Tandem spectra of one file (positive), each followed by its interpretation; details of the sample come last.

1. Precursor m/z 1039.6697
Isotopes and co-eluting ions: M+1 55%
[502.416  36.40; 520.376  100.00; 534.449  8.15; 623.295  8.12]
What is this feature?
Ion formula probably C52H101N2O14P2+. This ion alone may not settle the call. Some main peaks are unassigned, so the spectrum may be mixed. Observed at 83.1 min. CE 35.

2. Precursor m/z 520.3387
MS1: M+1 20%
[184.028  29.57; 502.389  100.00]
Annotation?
Ion formula probably C26H51NO7P+. This scan alone may not settle the call. Some main peaks are unassigned, so the spectrum may be mixed. Observed at 83.2 min. CE 35.

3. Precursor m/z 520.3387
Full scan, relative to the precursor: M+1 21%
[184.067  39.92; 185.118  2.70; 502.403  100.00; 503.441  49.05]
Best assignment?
Ion formula probably C26H51NO7P+. Some main peaks are unassigned, so the spectrum may be mixed. Observed at 83.2 min. CE 35.

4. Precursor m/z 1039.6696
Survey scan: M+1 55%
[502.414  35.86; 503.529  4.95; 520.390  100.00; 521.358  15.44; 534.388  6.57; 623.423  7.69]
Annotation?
Ion formula probably C52H101N2O14P2+. This ion alone may not settle the call. Some main peaks are unassigned, so the spectrum may be mixed. Observed at 83.2 min. CE 35.

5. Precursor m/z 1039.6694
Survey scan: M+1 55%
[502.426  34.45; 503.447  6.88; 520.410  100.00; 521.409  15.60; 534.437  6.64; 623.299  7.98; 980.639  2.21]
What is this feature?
Ion formula probably C52H101N2O14P2+. This ion alone may not settle the call. Some main peaks are unassigned, so the spectrum may be mixed. Observed at 83.2 min. CE 35.

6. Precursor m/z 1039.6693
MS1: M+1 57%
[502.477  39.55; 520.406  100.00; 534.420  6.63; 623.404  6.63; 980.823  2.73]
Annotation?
Ion formula probably C52H101N2O14P2+. This ion alone may not settle the call. Some main peaks are unassigned, so the spectrum may be mixed. Observed at 83.1 min. CE 35.

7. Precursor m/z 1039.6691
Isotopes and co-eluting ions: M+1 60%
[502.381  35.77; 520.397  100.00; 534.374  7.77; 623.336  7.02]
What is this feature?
Ion formula probably C52H101N2O14P2+. This ion alone may not settle the call. Some main peaks are unassigned, so the spectrum may be mixed. Observed at 83.2 min. CE 35.

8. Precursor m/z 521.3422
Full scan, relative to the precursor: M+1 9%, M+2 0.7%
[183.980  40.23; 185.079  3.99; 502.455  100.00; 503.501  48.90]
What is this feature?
Ion formula probably C26H51NO7P+. The selected precursor is its M+1 isotope peak. Observed at 83.1 min. CE 35.

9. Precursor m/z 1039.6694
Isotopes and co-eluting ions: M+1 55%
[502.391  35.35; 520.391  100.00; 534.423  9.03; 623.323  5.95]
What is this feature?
Ion formula probably C52H101N2O14P2+. This ion alone may not settle the call. Some main peaks are unassigned, so the spectrum may be mixed. Observed at 83.2 min. CE 35.

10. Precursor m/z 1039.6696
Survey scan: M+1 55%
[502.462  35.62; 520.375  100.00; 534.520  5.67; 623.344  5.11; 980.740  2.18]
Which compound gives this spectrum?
Ion formula probably C52H101N2O14P2+. This ion alone may not settle the call. Some main peaks are unassigned, so the spectrum may be mixed. Observed at 83.2 min. CE 35.

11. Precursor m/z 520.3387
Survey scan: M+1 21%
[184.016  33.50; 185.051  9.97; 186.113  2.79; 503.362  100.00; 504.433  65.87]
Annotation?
Ion formula probably C26H51NO7P+. Some main peaks are unassigned, so the spectrum may be mixed. Observed at 83.2 min. CE 35.

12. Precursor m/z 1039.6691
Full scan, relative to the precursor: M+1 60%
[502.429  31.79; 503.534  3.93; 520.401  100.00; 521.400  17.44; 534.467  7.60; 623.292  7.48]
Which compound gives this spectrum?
Ion formula probably C52H101N2O14P2+. This ion alone may not settle the call. Some main peaks are unassigned, so the spectrum may be mixed. Observed at 83.2 min. CE 35.

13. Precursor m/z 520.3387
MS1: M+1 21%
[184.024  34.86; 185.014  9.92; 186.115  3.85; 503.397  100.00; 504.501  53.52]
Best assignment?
Ion formula probably C26H51NO7P+. This scan alone may not settle the call. Some main peaks are unassigned, so the spectrum may be mixed. Observed at 83.1 min. CE 35.

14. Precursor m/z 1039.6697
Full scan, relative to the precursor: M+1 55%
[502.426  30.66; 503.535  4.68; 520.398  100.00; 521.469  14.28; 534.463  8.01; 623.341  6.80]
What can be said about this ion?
Ion formula probably C52H101N2O14P2+. This ion alone may not settle the call. Some main peaks are unassigned, so the spectrum may be mixed. Observed at 83.1 min. CE 35.

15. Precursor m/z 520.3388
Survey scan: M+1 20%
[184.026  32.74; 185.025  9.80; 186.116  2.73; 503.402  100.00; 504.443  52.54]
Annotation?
Ion formula probably C26H51NO7P+. This scan alone may not settle the call. Some main peaks are unassigned, so the spectrum may be mixed. Observed at 83.1 min. CE 35.

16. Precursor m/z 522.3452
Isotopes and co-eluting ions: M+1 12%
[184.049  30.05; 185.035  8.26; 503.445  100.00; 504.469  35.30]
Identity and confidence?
Ion formula probably C26H51NO7P+. The selected precursor is its M+2 isotope peak. Observed at 83.1 min. CE 35.

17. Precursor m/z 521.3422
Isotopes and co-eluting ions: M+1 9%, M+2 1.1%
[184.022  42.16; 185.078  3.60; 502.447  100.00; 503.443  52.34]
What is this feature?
Ion formula probably C26H51NO7P+. The selected precursor is its M+1 isotope peak. Observed at 83.1 min. CE 35.

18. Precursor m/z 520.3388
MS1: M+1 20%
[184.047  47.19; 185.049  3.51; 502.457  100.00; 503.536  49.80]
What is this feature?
Ion formula probably C26H51NO7P+. This scan alone may not settle the call. Some main peaks are unassigned, so the spectrum may be mixed. Observed at 83.1 min. CE 35.

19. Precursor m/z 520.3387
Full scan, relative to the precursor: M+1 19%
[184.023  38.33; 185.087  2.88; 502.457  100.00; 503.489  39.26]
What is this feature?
Ion formula probably C26H51NO7P+. This scan alone may not settle the call. Some main peaks are unassigned, so the spectrum may be mixed. Observed at 83.2 min. CE 35.

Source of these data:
Listed for the study as a whole: Petroselinum crispum, blank sample
Mass spectrometer: LTQ-FT (Thermo Fisher Scientific)
Sample: tissue: shoot; cultivar: Paramount; organism: Petroselinum crispum; treatment: cultivation shelf grown, 34S labeled
Data set: LC-MS analysis of parsley
Repository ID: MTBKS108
